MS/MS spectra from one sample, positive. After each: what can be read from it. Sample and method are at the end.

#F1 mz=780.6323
(780.6364,100)(C46H86NO8+ (precursor))  (252.1442,85)(C10H22NO6+)  (516.3890,52)(C28H54NO7+)  (498.3779,30)(C28H52NO6+)  (118.0860,23)(C5H12NO2+)  (285.2426,14)(C17H33O3+)  (389.3041,11)(C25H41O3+)  (309.2419,10)(C19H33O3+)  (95.0857,9)(C7H11+)  (81.0702,8)(C6H9+)  (519.4411,7)(C33H59O4+)  (184.0731,7)  (236.1491,7)(C10H22NO5+)  (454.3882,6)(C27H52NO4+)
Result: Ion formula probably C46H86NO8+. Observed at 8.9 min.

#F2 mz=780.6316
(780.6362,100)(C46H86NO8+ (precursor))  (252.1444,80)(C10H22NO6+)  (516.3904,43)(C28H54NO7+)  (498.3789,29)(C28H52NO6+)  (118.0866,23)(C5H12NO2+)  (184.0732,12)(C9H12O4+•)  (762.5875,12)  (285.2427,11)(C17H33O3+)  (236.1496,9)(C10H22NO5+)  (309.2425,8)(C19H33O3+)  (454.3869,8)(C27H52NO4+)  (95.0857,7)(C7H11+)  (389.3061,7)(C25H41O3+)  (81.0703,6)(C6H9+)
Result: Ion formula probably C46H86NO8+. Observed at 8.9 min.

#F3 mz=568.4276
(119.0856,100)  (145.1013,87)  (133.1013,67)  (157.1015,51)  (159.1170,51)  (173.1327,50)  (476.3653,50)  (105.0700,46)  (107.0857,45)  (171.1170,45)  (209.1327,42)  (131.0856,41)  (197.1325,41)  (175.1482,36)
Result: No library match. Tentative formulas, best first: C36H59NO2P+ (100% of fragment height). By mass alone: 173.1327 C13H17+, 171.1170 C13H15+, 159.1170 C12H15+, 157.1015 C12H13+, 145.1013 C11H13+, 133.1013 C10H13+, 131.0856 C10H11+, 119.0856 C9H11+, 107.0857 C8H11+, 105.0700 C8H9+. Observed at 9.0 min.

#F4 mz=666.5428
(115.0866,100)(C5H11N2O+)  (666.5413,57)(C38H72N3O6+ (precursor))  (116.0707,37)(C5H10NO2+)  (133.0972,23)(C5H13N2O2+)  (172.1079,10)(C7H14N3O2+)  (426.3321,10)(C23H44N3O4+)  (237.2211,9)(C16H29O+)  (266.2487,6)(C17H32NO+)  (355.2950,6)(C20H39N2O3+)  (294.2428,6)(C18H32NO2+)  (127.0865,4)  (444.3442,4)  (190.1182,3)  (408.3201,3)
Result: Ion formula probably C38H72N3O6+. Observed at 9.0 min.

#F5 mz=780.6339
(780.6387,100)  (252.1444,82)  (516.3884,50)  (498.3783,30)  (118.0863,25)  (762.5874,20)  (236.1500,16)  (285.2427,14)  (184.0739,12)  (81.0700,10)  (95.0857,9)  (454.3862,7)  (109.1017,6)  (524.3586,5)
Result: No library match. No confident formula. By mass alone: 118.0863 C5H12NO2+, 109.1017 C8H13+, 95.0857 C7H11+, 81.0700 C6H9+. Observed at 9.0 min.

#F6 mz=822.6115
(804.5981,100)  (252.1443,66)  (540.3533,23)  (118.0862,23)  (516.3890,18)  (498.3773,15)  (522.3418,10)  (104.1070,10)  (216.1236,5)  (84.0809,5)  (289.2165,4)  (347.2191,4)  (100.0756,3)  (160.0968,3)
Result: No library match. No confident formula. Mass differences fit H2O to 804.5981. By mass alone: 118.0862 C5H12NO2+, 104.1070 C5H14NO+. Observed at 9.0 min.

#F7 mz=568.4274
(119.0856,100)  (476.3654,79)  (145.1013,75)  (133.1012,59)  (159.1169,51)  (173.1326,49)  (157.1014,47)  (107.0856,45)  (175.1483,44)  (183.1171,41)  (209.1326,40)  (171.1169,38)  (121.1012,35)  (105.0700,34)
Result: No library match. Tentative formulas, best first: C36H59NO2P+ (100% of fragment height). By mass alone: 173.1326 C13H17+, 171.1169 C13H15+, 159.1169 C12H15+, 157.1014 C12H13+, 145.1013 C11H13+, 133.1012 C10H13+, 121.1012 C9H13+, 119.0856 C9H11+, 107.0856 C8H11+, 105.0700 C8H9+. Observed at 9.1 min.

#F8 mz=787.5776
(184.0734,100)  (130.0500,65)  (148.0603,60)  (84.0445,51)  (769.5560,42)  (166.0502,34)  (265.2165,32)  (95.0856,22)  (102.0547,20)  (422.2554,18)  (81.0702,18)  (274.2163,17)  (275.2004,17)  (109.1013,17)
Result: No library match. No confident formula. By mass alone: 130.0500 C5H8NO3+, 109.1013 C8H13+, 102.0547 C4H8NO2+, 95.0856 C7H11+, 84.0445 C4H6NO+, 81.0702 C6H9+. Observed at 9.1 min.

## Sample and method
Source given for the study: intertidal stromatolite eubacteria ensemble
Instrument: Q Exactive
Preparation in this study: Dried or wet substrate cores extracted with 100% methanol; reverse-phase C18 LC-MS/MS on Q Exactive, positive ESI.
Time: day 1
Extract: methanol (100%)
Method: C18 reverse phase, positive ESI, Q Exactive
Core depth: top
Material: stromatolite substrate core
Setting: Lower of pool
Study: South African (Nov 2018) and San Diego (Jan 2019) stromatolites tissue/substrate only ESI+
